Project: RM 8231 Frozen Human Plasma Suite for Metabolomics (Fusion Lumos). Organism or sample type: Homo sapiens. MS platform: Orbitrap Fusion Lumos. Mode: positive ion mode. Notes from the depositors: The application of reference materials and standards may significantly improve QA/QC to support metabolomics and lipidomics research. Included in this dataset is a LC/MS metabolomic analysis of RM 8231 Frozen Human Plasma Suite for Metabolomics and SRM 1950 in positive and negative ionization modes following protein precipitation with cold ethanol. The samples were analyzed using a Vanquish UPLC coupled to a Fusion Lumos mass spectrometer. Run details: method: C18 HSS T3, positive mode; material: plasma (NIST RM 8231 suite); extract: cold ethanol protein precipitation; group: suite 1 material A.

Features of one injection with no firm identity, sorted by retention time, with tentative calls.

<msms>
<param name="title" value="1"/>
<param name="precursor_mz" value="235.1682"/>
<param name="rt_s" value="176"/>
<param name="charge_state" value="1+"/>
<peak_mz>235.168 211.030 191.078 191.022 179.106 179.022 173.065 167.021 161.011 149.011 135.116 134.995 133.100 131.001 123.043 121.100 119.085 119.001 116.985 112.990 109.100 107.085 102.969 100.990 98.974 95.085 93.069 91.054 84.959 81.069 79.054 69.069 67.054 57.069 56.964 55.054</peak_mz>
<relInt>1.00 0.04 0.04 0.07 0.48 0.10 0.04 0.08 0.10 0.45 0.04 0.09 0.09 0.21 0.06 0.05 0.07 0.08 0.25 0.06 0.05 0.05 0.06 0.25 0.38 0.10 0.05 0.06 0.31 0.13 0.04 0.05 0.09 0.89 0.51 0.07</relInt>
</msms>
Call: Likely formula C15H22O2 ([M+H]+, ion C15H23O2+).

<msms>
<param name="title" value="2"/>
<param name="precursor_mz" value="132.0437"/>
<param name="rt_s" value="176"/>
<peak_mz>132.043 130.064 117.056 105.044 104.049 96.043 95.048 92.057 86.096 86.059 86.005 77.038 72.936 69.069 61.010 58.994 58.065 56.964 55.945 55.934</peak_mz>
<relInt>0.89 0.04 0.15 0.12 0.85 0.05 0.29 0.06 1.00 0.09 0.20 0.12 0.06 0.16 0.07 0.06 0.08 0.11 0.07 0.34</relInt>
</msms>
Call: The ion is C8H6NO+. This ion alone may not settle the call. Some main peaks are unassigned, so the spectrum may be mixed.

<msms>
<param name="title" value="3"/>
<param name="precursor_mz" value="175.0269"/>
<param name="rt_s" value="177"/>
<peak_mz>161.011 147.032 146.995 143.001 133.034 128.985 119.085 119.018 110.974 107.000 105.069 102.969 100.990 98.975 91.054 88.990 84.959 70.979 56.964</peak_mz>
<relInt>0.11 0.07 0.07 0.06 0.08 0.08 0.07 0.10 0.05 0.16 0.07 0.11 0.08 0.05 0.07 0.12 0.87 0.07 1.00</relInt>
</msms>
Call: Reads as calcium adduct ion (CaC5H11O4+).

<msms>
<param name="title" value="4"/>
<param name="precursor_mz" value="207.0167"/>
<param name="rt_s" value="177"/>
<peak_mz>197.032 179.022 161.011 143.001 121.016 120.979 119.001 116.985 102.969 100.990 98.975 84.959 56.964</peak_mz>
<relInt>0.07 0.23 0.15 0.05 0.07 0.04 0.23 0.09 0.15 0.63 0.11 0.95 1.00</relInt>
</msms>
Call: Reads as calcium adduct ion (CaC5H11O6+).

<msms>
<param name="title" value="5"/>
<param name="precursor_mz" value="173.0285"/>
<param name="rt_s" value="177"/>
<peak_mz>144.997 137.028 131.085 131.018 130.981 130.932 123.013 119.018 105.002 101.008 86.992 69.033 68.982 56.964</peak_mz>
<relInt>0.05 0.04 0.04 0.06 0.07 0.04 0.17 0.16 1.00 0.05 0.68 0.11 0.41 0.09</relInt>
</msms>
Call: Reads as magnesium adduct ion (MgC5H9O5+).

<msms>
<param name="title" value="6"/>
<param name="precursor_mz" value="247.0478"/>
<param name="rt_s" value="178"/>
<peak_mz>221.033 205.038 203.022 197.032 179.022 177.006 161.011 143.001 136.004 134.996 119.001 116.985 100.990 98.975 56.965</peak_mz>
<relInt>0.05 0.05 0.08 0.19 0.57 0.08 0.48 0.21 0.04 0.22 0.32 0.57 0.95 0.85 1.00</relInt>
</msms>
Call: Reads as calcium adduct ion (CaC8H15O6+).

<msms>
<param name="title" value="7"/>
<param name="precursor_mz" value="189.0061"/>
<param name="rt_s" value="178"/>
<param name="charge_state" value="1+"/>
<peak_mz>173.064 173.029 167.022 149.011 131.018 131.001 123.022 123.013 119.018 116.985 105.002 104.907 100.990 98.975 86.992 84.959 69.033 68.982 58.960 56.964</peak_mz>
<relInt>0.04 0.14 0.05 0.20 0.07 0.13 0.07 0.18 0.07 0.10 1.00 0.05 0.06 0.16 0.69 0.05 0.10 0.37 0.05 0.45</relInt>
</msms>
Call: Reads as calcium adduct ion (CaC5H9O5+). A better scan would help confirm this.

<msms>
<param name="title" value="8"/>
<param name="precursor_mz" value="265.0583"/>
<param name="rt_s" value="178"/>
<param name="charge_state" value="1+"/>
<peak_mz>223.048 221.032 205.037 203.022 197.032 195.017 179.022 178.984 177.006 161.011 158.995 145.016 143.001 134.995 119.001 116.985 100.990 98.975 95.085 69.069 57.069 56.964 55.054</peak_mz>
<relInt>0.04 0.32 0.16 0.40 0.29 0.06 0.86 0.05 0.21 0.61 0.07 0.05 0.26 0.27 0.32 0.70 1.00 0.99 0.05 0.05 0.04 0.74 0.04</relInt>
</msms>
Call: Reads as calcium adduct ion (CaC8H17O7+).

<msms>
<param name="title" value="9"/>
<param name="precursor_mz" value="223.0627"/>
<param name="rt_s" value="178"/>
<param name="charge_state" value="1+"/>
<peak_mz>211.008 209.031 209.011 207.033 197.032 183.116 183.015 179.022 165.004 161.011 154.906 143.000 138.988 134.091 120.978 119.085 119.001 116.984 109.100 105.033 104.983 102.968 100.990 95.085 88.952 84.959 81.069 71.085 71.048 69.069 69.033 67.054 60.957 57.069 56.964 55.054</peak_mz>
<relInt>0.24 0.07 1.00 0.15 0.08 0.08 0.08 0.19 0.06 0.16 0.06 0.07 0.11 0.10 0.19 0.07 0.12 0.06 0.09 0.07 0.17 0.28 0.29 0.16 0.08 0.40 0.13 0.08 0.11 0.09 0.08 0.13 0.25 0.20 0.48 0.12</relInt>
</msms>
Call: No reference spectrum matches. Formula: undetermined. Fragments with one fitting formula: 119.085 C9H11+, 95.085 C7H11+, 81.069 C6H9+, 71.085 C5H11+, 71.048 C4H7O+, 69.069 C5H9+, 69.033 C4H5O+, 67.054 C5H7+, 57.069 C4H9+, 55.054 C4H7+.

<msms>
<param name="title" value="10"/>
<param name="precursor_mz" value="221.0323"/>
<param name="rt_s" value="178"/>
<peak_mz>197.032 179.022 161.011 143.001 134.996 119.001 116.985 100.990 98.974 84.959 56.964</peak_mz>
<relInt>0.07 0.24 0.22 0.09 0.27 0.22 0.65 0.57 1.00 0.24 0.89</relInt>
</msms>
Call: Reads as calcium adduct ion (CaC6H13O6+).

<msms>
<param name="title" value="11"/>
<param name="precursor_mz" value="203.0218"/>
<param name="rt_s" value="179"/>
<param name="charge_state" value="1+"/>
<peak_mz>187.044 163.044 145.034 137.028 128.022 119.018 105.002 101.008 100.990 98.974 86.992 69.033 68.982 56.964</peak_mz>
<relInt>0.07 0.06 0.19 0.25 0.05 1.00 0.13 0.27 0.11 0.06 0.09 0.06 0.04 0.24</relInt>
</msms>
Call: Reads as calcium adduct ion (CaC6H11O5+). A better scan would help confirm this.

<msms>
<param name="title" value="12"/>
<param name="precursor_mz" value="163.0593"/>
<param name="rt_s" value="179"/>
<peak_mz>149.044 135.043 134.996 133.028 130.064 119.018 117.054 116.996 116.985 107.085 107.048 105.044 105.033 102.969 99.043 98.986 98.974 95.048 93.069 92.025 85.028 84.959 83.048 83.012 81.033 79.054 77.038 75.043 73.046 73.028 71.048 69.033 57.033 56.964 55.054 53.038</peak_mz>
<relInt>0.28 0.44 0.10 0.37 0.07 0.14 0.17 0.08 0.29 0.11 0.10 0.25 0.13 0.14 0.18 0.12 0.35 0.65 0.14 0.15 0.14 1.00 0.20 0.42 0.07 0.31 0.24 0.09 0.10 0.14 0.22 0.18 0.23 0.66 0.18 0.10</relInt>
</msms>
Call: Tentative composition C6H11O5+.

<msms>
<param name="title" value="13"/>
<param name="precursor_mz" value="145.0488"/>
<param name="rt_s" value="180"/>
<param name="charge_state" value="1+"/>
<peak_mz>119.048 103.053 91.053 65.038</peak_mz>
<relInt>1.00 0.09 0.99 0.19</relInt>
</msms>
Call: The ion is C6H9O4+. A better scan would help confirm this. Some main peaks are unassigned, so the spectrum may be mixed.

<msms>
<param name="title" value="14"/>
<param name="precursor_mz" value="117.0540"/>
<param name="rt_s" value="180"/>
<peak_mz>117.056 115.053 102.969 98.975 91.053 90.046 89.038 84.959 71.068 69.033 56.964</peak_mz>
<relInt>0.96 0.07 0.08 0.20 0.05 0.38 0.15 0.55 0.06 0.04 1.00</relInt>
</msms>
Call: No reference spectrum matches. Formula: undetermined.

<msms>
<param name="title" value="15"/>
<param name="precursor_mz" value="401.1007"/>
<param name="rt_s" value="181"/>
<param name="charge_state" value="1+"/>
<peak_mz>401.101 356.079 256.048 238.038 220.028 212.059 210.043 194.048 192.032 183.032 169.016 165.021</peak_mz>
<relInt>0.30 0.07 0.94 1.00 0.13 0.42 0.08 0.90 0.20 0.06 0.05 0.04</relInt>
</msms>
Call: Reads as iron adduct ion (FeC18H23N3O4+).

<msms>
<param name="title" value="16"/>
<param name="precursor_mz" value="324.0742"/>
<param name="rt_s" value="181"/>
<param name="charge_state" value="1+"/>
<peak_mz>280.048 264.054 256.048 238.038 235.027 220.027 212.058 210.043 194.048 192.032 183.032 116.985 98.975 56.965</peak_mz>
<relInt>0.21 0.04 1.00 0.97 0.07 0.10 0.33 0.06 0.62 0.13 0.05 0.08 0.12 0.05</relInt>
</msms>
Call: Likely metal adduct ion.
